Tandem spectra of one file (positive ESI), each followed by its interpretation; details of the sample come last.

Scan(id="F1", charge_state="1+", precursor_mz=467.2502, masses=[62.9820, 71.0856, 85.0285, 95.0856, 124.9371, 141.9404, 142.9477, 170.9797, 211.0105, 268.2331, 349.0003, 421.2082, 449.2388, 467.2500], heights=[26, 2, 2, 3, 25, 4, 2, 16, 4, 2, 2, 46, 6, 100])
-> Losses from the precursor: H2O to 449.2388, C2H6O to 421.2082. Fragments with one fitting formula: 95.0856 C7H11+, 85.0285 C4H5O2+. tR 7.9 min.

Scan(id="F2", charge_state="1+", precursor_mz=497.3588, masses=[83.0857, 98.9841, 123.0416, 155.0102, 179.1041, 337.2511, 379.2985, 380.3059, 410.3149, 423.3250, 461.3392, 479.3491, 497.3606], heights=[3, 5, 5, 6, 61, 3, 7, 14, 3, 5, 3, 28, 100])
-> Best ion formula, uncertain: C30H50NaO4+. This scan alone may not settle the call. tR 8.0 min.
Assigned peaks: 83.0857 C6H11+; 123.0416 C5H8NaO2+; 179.1041 C9H16NaO2+; 337.2511 C22H34NaO+ (C8H16O3 lost); 379.2985 C27H39O+ (C3H11NaO3 lost); 423.3250 C29H43O2+ (CH7NaO2 lost); 479.3491 C30H48NaO3+ (H2O lost); 497.3606 C30H50NaO4+ precursor

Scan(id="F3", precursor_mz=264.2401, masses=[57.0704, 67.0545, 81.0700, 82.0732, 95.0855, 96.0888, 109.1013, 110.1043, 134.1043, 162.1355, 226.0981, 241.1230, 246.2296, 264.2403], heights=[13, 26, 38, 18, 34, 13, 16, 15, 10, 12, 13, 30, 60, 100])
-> The ion is C18H31O+. The selected precursor is its M+1 isotope peak. tR 8.0 min.

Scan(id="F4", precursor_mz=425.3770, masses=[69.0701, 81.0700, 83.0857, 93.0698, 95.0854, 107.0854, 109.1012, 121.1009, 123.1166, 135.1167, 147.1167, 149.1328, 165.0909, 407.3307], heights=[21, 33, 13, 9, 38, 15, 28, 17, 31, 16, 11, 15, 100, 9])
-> Best ion formula, uncertain: C30H49O+. tR 8.0 min.
Assigned peaks: 69.0701 C5H9+; 81.0700 C6H9+; 83.0857 C6H11+; 93.0698 C7H9+; 95.0854 C7H11+; 107.0854 C8H11+; 109.1012 C8H13+; 121.1009 C9H13+; 123.1166 C9H15+; 135.1167 C10H15+; 147.1167 C11H15+; 149.1328 C11H17+

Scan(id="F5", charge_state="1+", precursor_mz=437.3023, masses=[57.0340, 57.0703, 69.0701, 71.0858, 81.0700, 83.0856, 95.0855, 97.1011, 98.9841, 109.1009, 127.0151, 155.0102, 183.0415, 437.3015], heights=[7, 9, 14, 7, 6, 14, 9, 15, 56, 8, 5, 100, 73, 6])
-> Tentatively the lipid LPA O-19:1 (C22H45O6P, [M+H]+). tR 8.0 min.
Assigned peaks: 57.0340 C3H5O+; 57.0703 C4H9+; 69.0701 C5H9+; 71.0858 C5H11+; 81.0700 C6H9+; 83.0856 C6H11+; 95.0855 C7H11+; 97.1011 C7H13+; 98.9841 H4O4P+; 109.1009 C8H13+; 127.0151 C2H8O4P+; 155.0102 C3H8O5P+; 183.0415 C5H12O5P+; 437.3015 C22H46O6P+ precursor

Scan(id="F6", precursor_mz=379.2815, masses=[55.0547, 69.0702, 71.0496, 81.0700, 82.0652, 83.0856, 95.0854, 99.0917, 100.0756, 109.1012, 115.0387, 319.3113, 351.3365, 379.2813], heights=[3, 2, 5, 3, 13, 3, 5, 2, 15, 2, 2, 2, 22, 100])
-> The ion is C21H40NaO4+. This scan alone may not settle the call. tR 7.9 min.

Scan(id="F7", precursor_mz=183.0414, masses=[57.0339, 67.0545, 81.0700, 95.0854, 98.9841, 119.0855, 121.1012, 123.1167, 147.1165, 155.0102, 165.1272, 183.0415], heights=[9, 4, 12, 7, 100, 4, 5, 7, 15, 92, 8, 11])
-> Likely formula C5H11O5P ([M+H]+, ion C5H12O5P+). This scan alone may not settle the call. tR 7.9 min.
Assigned peaks: 57.0339 C3H5O+ (C2H7O4P lost); 67.0545 C5H7+ (H5O5P lost); 98.9841 H4O4P+ (C5H8O lost); 155.0102 C3H8O5P+ (C2H4 lost); 183.0415 C5H12O5P+ precursor
Ranked candidates for C5H11O5P [M+H]+: 16% ethyl oxiran-2-ylmethyl hydrogen phosphate, CCOP(=O)(O)OCC1CO1; 8% CCOP1(=O)OCC(CO)O1 (in silico); 76% other

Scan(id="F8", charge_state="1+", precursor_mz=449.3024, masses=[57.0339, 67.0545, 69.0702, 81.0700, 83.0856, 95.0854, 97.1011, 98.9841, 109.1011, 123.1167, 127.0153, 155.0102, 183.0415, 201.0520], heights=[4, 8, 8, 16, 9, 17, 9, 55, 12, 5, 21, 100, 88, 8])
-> Tentatively the lipid LPA O-20:2 (C23H45O6P, [M+H]+). tR 8.0 min.
Assigned peaks: 57.0339 C3H5O+; 67.0545 C5H7+; 69.0702 C5H9+; 81.0700 C6H9+; 83.0856 C6H11+; 95.0854 C7H11+; 97.1011 C7H13+; 98.9841 H4O4P+; 109.1011 C8H13+; 123.1167 C9H15+; 127.0153 C2H8O4P+; 155.0102 C3H8O5P+; 183.0415 C5H12O5P+; 201.0520 C5H14O6P+

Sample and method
Source given for the study: environmental samples
Instrument: Q Exactive
Sample: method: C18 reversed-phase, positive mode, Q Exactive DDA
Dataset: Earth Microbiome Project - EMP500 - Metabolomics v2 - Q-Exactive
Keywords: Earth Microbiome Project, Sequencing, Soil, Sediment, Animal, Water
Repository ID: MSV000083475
